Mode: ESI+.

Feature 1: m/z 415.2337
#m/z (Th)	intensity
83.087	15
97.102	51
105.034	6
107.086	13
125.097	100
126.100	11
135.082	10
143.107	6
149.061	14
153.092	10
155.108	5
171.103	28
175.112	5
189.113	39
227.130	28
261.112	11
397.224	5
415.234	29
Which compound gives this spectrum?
Tentative composition C21H35O8+. (p = 0.67). Retention time: 4.8 min.
Annotated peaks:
- m/z 415.234 precursor
- m/z 397.224 C21H33O7+ (loss of H2O)
- m/z 227.130 C12H19O4+
- m/z 189.113 C9H17O4+
- m/z 175.112 C12H15O+
- m/z 171.103 C9H15O3+
- m/z 155.108 C9H15O2+
- m/z 153.092 C9H13O2+
- m/z 149.061 C9H9O2+
- m/z 143.107 C8H15O2+
- m/z 135.082 C9H11O+
- m/z 125.097 C8H13O+
- m/z 107.086 C8H11+
- m/z 105.034 C7H5O+
- m/z 97.102 C7H13+
- m/z 83.087 C6H11+

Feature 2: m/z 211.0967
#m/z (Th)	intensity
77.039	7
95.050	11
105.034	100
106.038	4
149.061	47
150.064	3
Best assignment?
[M+H]+ of C11H14O4, probably 2-(2-Hydroxyethoxy)ethyl benzoate, O=C(OCCOCCO)c1ccccc1. Likely class: Benzene and substituted derivatives. (p = 0.75). Retention time: 4.8 min.
Annotated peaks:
- m/z 149.061 C9H9O2+ (*CCOC(=O)c1ccccc1)
- m/z 105.034 C7H5O+ benzoyl
- m/z 95.050 C6H7O+
- m/z 77.039 C6H5+ phenyl
Candidates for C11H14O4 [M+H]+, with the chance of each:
- 2-(2-Hydroxyethoxy)ethyl benzoate, O=C(OCCOCCO)c1ccccc1 0.75
- something else 0.25

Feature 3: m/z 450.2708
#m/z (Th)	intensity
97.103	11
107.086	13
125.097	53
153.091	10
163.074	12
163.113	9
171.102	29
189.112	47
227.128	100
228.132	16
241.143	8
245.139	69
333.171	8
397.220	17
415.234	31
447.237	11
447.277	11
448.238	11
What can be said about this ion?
Tentative composition C21H40NO9+. Retention time: 4.9 min.
Annotated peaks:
- m/z 415.234 C21H35O8+ (loss of H2O + NH3)
- m/z 397.220 C21H33O7+ (loss of 2 H2O + NH3)
- m/z 333.171 C19H25O5+
- m/z 245.139 C12H21O5+
- m/z 241.143 C13H21O4+
- m/z 227.128 C12H19O4+
- m/z 189.112 C9H17O4+
- m/z 171.102 C9H15O3+
- m/z 163.113 C11H15O+
- m/z 153.091 C9H13O2+
- m/z 125.097 C8H13O+
- m/z 107.086 C8H11+
- m/z 97.103 C7H13+

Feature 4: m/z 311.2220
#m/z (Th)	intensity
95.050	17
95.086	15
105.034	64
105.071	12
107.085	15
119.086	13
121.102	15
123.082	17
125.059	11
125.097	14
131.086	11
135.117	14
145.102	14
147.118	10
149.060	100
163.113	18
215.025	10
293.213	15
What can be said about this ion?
The ion is C18H31O4+. This scan alone may not settle the call. (p = 0.97). Retention time: 4.9 min.
Annotated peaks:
- m/z 293.213 C18H29O3+ (loss of H2O)
- m/z 163.113 C11H15O+
- m/z 149.060 C9H9O2+
- m/z 147.118 C11H15+
- m/z 145.102 C11H13+
- m/z 135.117 C10H15+
- m/z 131.086 C10H11+
- m/z 125.097 C8H13O+
- m/z 125.059 C7H9O2+
- m/z 123.082 C8H11O+
- m/z 121.102 C9H13+
- m/z 119.086 C9H11+
- m/z 107.085 C8H11+
- m/z 105.071 C8H9+
- m/z 105.034 C7H5O+
- m/z 95.086 C7H11+
- m/z 95.050 C6H7O+

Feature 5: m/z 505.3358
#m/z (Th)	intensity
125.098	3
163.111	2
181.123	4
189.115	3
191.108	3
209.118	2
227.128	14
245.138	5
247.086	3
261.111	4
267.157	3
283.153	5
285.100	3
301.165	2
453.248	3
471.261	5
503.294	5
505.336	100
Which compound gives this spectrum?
No confident match or formula. Retention time: 5.0 min.

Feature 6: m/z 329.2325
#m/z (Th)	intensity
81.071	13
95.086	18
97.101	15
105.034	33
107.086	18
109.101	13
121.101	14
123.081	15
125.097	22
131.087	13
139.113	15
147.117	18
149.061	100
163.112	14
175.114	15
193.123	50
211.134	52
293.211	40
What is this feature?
A weak lead: FA 18:2;O3, C18H32O5, [M+H]+. (p = 0.58). Retention time: 5.0 min.
Annotated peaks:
- m/z 293.211 C18H29O3+ (loss of 2 H2O)
- m/z 211.134 C12H19O3+
- m/z 175.114 C12H15O+
- m/z 163.112 C11H15O+
- m/z 149.061 C9H9O2+
- m/z 147.117 C11H15+
- m/z 139.113 C9H15O+
- m/z 131.087 C10H11+
- m/z 125.097 C8H13O+
- m/z 123.081 C8H11O+
- m/z 121.101 C9H13+
- m/z 109.101 C8H13+
- m/z 107.086 C8H11+
- m/z 105.034 C7H5O+
- m/z 97.101 C7H13+
- m/z 95.086 C7H11+
- m/z 81.071 C6H9+

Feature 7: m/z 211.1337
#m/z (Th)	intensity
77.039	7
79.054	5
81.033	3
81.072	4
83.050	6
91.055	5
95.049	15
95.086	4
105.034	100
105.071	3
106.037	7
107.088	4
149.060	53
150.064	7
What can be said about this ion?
Ion C12H19O3+, likely [M+H]+ of C12H18O3; structure open. (p = 0.85). Retention time: 5.0 min.
Annotated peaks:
- m/z 149.060 C9H9O2+ (loss of C3H10O)
- m/z 105.034 C7H5O+
- m/z 95.049 C6H7O+
- m/z 91.055 C7H7+
- m/z 83.050 C5H7O+
- m/z 81.072 C6H9+
- m/z 79.054 C6H7+
- m/z 77.039 C6H5+

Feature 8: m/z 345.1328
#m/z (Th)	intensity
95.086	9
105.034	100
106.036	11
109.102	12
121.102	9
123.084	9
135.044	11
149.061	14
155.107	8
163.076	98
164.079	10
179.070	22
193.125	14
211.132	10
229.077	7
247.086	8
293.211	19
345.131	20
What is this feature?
Tentative composition C19H21O6+. The call may need more than this one scan. (p = 0.55). Retention time: 5.0 min.
Annotated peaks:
- m/z 345.131 precursor
- m/z 179.070 C10H11O3+
- m/z 163.076 C10H11O2+
- m/z 155.107 C9H15O2+
- m/z 149.061 C9H9O2+
- m/z 135.044 C8H7O2+
- m/z 121.102 C9H13+
- m/z 109.102 C8H13+
- m/z 105.034 C7H5O+
- m/z 95.086 C7H11+

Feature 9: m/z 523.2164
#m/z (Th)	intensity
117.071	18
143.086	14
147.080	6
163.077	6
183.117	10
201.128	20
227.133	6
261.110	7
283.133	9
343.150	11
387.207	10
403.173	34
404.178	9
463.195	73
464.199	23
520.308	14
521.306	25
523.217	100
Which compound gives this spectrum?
Ion C24H36NaO11+, likely [M+Na]+ of C24H36O11; structure open. This scan alone may not settle the call. (p = 0.86). Retention time: 5.0 min.
Annotated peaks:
- m/z 523.217 precursor
- m/z 463.195 C22H32NaO9+ (loss of C2H4O2)
- m/z 343.150 C18H24NaO5+
- m/z 201.128 C14H17O+
- m/z 163.077 C10H11O2+
- m/z 143.086 C11H11+
- m/z 117.071 C9H9+

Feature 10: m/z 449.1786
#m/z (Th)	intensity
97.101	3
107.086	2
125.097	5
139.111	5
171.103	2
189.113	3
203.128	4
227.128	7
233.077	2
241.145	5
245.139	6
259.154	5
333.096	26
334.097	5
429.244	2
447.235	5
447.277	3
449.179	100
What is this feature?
Tentative composition C21H30NaO9+. This scan alone may not settle the call. (p = 0.87). Retention time: 5.0 min.
Annotated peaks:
- m/z 449.179 precursor
- m/z 333.096 C15H18NaO7+
- m/z 241.145 C13H21O4+
- m/z 233.077 C11H14NaO4+
- m/z 203.128 C10H19O4+
- m/z 189.113 C9H17O4+
- m/z 171.103 C9H15O3+
- m/z 125.097 C8H13O+
- m/z 107.086 C8H11+
- m/z 97.101 C7H13+

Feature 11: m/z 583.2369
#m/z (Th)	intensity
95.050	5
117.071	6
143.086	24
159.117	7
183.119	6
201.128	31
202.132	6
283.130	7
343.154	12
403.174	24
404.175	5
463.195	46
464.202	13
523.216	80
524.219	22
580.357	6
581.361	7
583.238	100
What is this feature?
Tentative composition C26H40NaO13+. (p = 0.58). Retention time: 5.1 min.
Annotated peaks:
- m/z 583.238 precursor
- m/z 523.216 C24H36NaO11+ (loss of C2H4O2)
- m/z 403.174 C20H28NaO7+
- m/z 343.154 C18H24NaO5+
- m/z 283.130 C16H20NaO3+
- m/z 201.128 C14H17O+
- m/z 183.119 C14H15+
- m/z 159.117 C12H15+
- m/z 143.086 C11H11+
- m/z 117.071 C9H9+
- m/z 95.050 C6H7O+

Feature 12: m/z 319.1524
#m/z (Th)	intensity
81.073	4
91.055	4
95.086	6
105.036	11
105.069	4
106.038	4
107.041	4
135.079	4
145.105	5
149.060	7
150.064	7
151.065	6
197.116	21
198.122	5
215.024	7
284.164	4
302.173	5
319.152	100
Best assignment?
Ion C16H24NaO5+, likely [M+Na]+ of C16H24O5; structure open. Likely class: Benzene and substituted derivatives. This scan alone may not settle the call. (p = 0.88). Retention time: 5.1 min.
Annotated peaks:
- m/z 319.152 precursor
- m/z 149.060 C9H9O2+
- m/z 95.086 C7H11+
- m/z 91.055 C7H7+
Candidates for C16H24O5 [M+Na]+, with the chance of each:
- 2-[2-(2-propoxyethoxy)ethoxy]ethyl benzoate, CCCOCCOCCOCCOC(=O)c1ccccc1 (in silico) 0.11
- 2-[2-(2-propan-2-yloxyethoxy)ethoxy]ethyl benzoate, CC(C)OCCOCCOCCOC(=O)c1ccccc1 0.10
- something else 0.79

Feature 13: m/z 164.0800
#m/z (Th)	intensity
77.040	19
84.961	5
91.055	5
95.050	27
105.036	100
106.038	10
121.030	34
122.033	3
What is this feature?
Tentative composition C10H11O2+. The selected precursor is its M+1 isotope peak. (p = 0.89). Retention time: 5.1 min.

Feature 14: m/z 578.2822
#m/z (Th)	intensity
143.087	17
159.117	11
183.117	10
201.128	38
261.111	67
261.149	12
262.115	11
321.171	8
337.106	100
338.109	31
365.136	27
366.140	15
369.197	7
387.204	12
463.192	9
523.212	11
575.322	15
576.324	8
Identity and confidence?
Tentative composition C26H44NO13+. This scan alone may not settle the call. (p = 0.89). Retention time: 5.1 min.
Annotated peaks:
- m/z 463.192 C24H31O9+
- m/z 387.204 C19H31O8+
- m/z 366.140 C14H24NO10+
- m/z 321.171 C18H25O5+
- m/z 261.149 C16H21O3+
- m/z 261.111 C15H17O4+
- m/z 201.128 C14H17O+
- m/z 183.117 C14H15+
- m/z 159.117 C12H15+
- m/z 143.087 C11H11+

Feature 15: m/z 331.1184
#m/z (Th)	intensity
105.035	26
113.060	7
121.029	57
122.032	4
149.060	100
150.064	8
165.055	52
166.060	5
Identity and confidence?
Ion C18H19O6+, likely [M+H]+ of C18H18O6; structure open. This scan alone may not settle the call. (p = 0.92). Retention time: 5.2 min.
Annotated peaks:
- m/z 165.055 C9H9O3+
- m/z 149.060 C9H9O2+
- m/z 121.029 C7H5O2+
- m/z 113.060 C6H9O2+
- m/z 105.035 C7H5O+
Candidates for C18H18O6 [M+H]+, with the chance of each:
- O=C(OCCOCCOC(=O)c1ccc(O)cc1)c1ccccc1 (in silico) 0.15
- O=C(OCCOCCOC(=O)c1ccccc1O)c1ccccc1 (in silico) 0.06
- something else 0.79

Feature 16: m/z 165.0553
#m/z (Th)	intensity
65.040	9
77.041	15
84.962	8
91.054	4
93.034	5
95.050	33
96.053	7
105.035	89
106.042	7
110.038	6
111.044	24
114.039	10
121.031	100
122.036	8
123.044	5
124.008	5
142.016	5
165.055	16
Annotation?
The ion is C9H9O3+. (p = 1.00). Retention time: 5.2 min.
Annotated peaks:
- m/z 165.055 precursor
- m/z 123.044 C7H7O2+ (loss of C2H2O)
- m/z 111.044 C6H7O2+ (loss of C3H2O)
- m/z 105.035 C7H5O+ (loss of C2H4O2)
- m/z 95.050 C6H7O+ (loss of C3H2O2)
- m/z 93.034 C6H5O+ (loss of C3H4O2)
- m/z 91.054 C7H7+ (loss of C2H2O3)
- m/z 77.041 C6H5+ (loss of C3H4O3)
- m/z 65.040 C5H5+

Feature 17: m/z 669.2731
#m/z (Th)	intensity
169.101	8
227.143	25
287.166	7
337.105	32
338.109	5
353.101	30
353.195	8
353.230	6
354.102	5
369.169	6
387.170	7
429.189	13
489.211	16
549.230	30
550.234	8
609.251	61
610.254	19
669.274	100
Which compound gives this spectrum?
Tentative composition C30H46NaO15+. (p = 0.69). Retention time: 5.3 min.
Annotated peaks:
- m/z 669.274 precursor
- m/z 609.251 C28H42NaO13+ (loss of C2H4O2)
- m/z 489.211 C24H34NaO9+
- m/z 429.189 C22H30NaO7+
- m/z 387.170 C18H27O9+
- m/z 369.169 C20H26NaO5+
- m/z 287.166 C18H23O3+

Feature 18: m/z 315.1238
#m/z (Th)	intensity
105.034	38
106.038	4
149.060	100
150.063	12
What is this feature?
[M+H]+ of C18H18O5; best candidate, uncertain: Diethylene glycol dibenzoate, O=C(OCCOCCOC(=O)c1ccccc1)c1ccccc1. (p = 0.55). Retention time: 5.3 min.
Annotated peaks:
- m/z 149.060 C9H9O2+
- m/z 105.034 C7H5O+
Candidates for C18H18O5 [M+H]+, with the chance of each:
- Diethylene glycol dibenzoate, O=C(OCCOCCOC(=O)c1ccccc1)c1ccccc1 0.55
- something else 0.45

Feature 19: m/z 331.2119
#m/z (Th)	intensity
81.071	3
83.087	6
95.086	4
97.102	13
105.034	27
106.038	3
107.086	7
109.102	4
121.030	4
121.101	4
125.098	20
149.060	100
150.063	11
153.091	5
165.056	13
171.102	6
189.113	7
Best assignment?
Tentative composition C13H27N6O4+. The call may need more than this one scan. (p = 0.54). Retention time: 5.3 min.
Annotated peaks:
- m/z 171.102 C9H15O3+
- m/z 165.056 C9H9O3+
- m/z 153.091 C9H13O2+
- m/z 149.060 C9H9O2+
- m/z 125.098 C8H13O+
- m/z 121.030 C7H5O2+
- m/z 107.086 C8H11+
- m/z 105.034 C7H5O+
- m/z 97.102 C7H13+
- m/z 83.087 C6H11+

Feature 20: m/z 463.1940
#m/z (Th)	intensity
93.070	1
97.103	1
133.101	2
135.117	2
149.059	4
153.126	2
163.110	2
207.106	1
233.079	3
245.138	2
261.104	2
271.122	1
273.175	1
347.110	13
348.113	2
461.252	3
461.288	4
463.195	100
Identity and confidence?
Ion C22H32NaO9+, likely [M+Na]+ of C22H32O9; structure open. This scan alone may not settle the call. (p = 0.83). Retention time: 5.3 min.
Annotated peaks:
- m/z 463.195 precursor
- m/z 347.110 C16H20NaO7+
- m/z 135.117 C10H15+
- m/z 133.101 C10H13+
- m/z 97.103 C7H13+
- m/z 93.070 C7H9+

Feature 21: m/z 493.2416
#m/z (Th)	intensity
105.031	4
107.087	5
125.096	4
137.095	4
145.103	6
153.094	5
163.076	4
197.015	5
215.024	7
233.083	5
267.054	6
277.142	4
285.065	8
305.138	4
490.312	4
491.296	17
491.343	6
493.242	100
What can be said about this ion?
Ion C24H38NaO9+, likely [M+Na]+ of C24H38O9; structure open. This scan alone may not settle the call. (p = 0.74). Retention time: 5.3 min.
Annotated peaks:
- m/z 493.242 precursor
- m/z 233.083 C13H13O4+
- m/z 163.076 C10H11O2+
- m/z 145.103 C11H13+
- m/z 125.096 C8H13O+
- m/z 107.087 C8H11+
- m/z 105.031 C5H6NaO+

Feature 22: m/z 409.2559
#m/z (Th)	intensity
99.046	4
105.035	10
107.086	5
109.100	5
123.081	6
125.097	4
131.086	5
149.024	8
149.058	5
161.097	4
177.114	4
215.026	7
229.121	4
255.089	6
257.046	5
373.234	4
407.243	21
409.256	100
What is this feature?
Tentative composition C23H37O6+. This scan alone may not settle the call. (p = 0.71). Retention time: 5.4 min.
Annotated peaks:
- m/z 409.256 precursor
- m/z 373.234 C23H33O4+ (loss of 2 H2O)
- m/z 255.089 C12H15O6+
- m/z 161.097 C11H13O+
- m/z 149.058 C9H9O2+
- m/z 149.024 C8H5O3+
- m/z 131.086 C10H11+
- m/z 125.097 C8H13O+
- m/z 123.081 C8H11O+
- m/z 109.100 C8H13+
- m/z 107.086 C8H11+
- m/z 105.035 C7H5O+
- m/z 99.046 C5H7O2+

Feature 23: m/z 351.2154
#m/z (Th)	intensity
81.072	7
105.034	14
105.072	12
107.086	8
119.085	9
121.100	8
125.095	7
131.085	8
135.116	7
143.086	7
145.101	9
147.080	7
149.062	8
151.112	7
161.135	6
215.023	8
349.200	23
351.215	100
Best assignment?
Ion C20H31O5+, likely [M+H]+ of C20H30O5; structure open. (p = 0.79). Retention time: 5.5 min.
Annotated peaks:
- m/z 351.215 precursor
- m/z 151.112 C10H15O+
- m/z 149.062 C9H9O2+
- m/z 147.080 C10H11O+
- m/z 145.101 C11H13+
- m/z 143.086 C11H11+
- m/z 135.116 C10H15+
- m/z 131.085 C10H11+
- m/z 125.095 C8H13O+
- m/z 121.100 C9H13+
- m/z 119.085 C9H11+
- m/z 107.086 C8H11+
- m/z 105.072 C8H9+
- m/z 105.034 C7H5O+

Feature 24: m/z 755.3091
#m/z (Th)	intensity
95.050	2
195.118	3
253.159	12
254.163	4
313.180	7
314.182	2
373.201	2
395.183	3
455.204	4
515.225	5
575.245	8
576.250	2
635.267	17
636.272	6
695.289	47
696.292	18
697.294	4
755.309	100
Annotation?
Tentative composition C34H52NaO17+. (p = 0.67). Retention time: 5.5 min.
Annotated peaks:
- m/z 755.309 precursor
- m/z 695.289 C32H48NaO15+ (loss of C2H4O2)
- m/z 575.245 C28H40NaO11+
- m/z 515.225 C26H36NaO9+
- m/z 455.204 C24H32NaO7+
- m/z 195.118 C15H15+
- m/z 95.050 C6H7O+

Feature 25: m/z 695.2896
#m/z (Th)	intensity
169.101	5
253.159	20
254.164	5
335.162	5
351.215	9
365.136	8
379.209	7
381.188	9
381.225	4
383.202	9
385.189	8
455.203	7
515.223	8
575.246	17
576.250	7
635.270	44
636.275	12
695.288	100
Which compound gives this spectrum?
Ion C32H48NaO15+, likely [M+Na]+ of C32H48O15; structure open. This scan alone may not settle the call. (p = 0.76). Retention time: 5.5 min.
Annotated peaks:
- m/z 695.288 precursor
- m/z 635.270 C30H44NaO13+ (loss of C2H4O2)
- m/z 515.223 C26H36NaO9+
- m/z 455.203 C24H32NaO7+
- m/z 385.189 C19H29O8+
- m/z 383.202 C18H32NaO7+

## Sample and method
Sample origin: Homo sapiens
Mass spectrometer: maXis
Preparation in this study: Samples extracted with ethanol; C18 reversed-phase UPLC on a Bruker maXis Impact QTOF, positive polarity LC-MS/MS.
Run details: material: oral cavity swab; clinical group: healthy late preterm infant; method: C18 RP-UPLC maXis Impact positive mode
